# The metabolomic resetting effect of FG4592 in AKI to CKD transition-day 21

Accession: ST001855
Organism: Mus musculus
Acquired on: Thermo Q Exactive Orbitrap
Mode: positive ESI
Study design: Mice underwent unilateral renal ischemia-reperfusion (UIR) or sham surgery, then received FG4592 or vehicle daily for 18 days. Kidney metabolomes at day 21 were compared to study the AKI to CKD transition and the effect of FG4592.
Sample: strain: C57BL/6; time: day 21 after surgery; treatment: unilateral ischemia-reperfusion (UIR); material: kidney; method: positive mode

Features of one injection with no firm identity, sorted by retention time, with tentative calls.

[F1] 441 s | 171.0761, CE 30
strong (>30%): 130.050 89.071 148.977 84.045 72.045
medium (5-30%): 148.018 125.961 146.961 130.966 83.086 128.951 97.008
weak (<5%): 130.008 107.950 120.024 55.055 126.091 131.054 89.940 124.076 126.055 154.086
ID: Tentatively Aceglutamide, CC(=O)NC(CCC(N)=O)C(=O)O (C7H12N2O4, [M+H-H2O]+). Estimated probability 0.55. The spectrum may be mixed.
Candidates for C7H12N2O4 [M+H-H2O]+, with the chance of each: Aceglutamide, CC(=O)NC(CCC(N)=O)C(=O)O, p=0.55; not listed, p=0.45
Peak assignments: 130.050: C5H8NO3+; 89.071: C3H9N2O+; 84.045: C4H6NO+; 83.086: C6H11+; 72.045: C3H6NO+

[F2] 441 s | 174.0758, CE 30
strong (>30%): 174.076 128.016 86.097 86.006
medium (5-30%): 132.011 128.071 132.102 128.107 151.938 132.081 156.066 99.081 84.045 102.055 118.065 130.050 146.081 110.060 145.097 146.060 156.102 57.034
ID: Ion formula probably C7H12NO4+. The spectrum may be mixed.

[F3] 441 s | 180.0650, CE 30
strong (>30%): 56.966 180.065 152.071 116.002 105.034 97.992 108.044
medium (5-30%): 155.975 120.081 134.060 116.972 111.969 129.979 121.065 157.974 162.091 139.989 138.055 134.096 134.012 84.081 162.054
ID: Ion C9H10NO3+, likely [M+H]+ of C9H9NO3; structure open. The spectrum may be mixed.

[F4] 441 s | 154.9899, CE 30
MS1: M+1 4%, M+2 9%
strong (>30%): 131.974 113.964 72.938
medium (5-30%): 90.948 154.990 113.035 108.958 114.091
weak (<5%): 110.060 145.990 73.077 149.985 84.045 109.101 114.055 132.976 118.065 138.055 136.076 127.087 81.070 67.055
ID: Likely inorganic or metal-containing ion. Estimated probability 0.80.

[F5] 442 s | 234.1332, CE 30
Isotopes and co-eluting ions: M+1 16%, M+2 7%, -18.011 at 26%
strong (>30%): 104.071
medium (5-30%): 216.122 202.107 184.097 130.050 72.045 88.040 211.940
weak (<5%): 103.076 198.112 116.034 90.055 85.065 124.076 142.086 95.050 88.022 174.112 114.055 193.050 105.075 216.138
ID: Tentatively Methyl pantothenate, COC(=O)CCNC(=O)C(O)C(C)(C)CO (C10H19NO5, [M+H]+). Class: Carboxylic acids and derivatives. Estimated probability 0.64.
Candidates for C10H19NO5 [M+H]+, with the chance of each: Methyl pantothenate, COC(=O)CCNC(=O)C(O)C(C)(C)CO, p=0.64; not listed, p=0.36
Peak assignments: 202.107: C9H16NO4+; 198.112: C10H16NO3+; 184.097: C9H14NO3+; 130.050: C5H8NO3+; 116.034: C4H6NO3+; 104.071: C4H10NO2+; 103.076: C5H11O2+; 90.055: C3H8NO2+; 88.040: C3H6NO2+; 85.065: C5H9O+; 72.045: C3H6NO+

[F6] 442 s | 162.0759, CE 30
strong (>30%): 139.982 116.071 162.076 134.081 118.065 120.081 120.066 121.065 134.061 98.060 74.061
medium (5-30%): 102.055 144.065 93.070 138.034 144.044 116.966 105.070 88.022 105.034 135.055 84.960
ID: Ion C6H12NO4+, likely [M+H]+ of C6H11NO4; structure open. The spectrum may be mixed.

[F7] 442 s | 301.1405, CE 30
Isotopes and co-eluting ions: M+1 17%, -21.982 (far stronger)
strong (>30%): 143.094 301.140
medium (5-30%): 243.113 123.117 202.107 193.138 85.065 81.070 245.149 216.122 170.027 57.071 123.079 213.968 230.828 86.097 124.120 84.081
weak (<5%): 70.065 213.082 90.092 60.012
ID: Ion formula C16H22NaO4+; adduct and structure open. Another ion of the same compound would help confirm this. Some main peaks are unassigned, so the spectrum may be mixed.

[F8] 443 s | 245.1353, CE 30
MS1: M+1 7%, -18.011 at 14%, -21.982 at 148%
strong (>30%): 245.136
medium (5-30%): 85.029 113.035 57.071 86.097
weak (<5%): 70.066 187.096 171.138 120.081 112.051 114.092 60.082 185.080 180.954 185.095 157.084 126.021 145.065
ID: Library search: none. No confident formula. Small ions: 120.081 C8H10N+, 112.051 C4H6N3O+.

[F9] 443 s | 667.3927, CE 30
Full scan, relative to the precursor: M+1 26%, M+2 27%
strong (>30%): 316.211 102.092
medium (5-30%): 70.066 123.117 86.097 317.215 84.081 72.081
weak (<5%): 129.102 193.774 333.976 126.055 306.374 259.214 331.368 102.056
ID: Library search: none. No confident formula. Small ions: 123.117 C9H15+, 102.092 C5H12NO+, 86.097 C5H12N+, 84.081 C5H10N+, 72.081 C4H10N+, 70.066 C4H8N+. Possible markers: 70.066 (proline immonium).

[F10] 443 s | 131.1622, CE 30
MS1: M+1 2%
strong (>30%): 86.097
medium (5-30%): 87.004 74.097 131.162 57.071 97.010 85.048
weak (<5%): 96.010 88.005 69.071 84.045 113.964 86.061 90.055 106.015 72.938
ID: Ion formula probably C8H20N+. The selected precursor is its M+1 isotope peak. Estimated probability 0.88.

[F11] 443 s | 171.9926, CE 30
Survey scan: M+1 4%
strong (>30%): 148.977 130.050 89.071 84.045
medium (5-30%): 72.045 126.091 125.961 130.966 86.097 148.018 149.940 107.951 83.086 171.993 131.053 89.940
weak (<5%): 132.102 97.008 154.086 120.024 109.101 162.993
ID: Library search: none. No confident formula.

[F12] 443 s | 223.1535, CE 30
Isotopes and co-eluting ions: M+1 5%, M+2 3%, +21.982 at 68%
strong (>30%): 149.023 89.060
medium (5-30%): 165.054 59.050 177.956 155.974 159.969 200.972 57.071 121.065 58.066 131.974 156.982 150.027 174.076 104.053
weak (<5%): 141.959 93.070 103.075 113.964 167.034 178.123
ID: Ion C10H23O5+, likely [M+H]+ of C10H22O5; structure open. Some main peaks are unassigned, so the spectrum may be mixed.

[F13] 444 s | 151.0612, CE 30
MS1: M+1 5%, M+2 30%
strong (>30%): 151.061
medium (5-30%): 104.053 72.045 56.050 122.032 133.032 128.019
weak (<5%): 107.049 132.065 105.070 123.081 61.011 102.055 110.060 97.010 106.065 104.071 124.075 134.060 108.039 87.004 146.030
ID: Ion formula probably C5H12NO2S+. The selected precursor is its M+1 isotope peak.

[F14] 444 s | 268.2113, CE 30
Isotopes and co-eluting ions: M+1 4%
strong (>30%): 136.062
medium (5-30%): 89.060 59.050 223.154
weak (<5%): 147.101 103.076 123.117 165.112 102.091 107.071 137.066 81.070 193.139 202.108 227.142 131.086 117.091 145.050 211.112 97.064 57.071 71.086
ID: Ion formula probably C12H30NO5+. The call may need more than this one scan. Estimated probability 0.77.
Peak assignments: 223.154: C10H23O5+; 165.112: C7H17O4+; 147.101: C7H15O3+; 123.117: C9H15+; 103.076: C5H11O2+; 89.060: C4H9O2+; 59.050: C3H7O+

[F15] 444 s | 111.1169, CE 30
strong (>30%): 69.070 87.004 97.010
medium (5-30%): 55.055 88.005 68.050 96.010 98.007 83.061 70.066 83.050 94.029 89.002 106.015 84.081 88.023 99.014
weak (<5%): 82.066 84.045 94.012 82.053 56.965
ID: Ion formula probably C8H15+. Some main peaks are unassigned, so the spectrum may be mixed. The spectrum may be mixed.
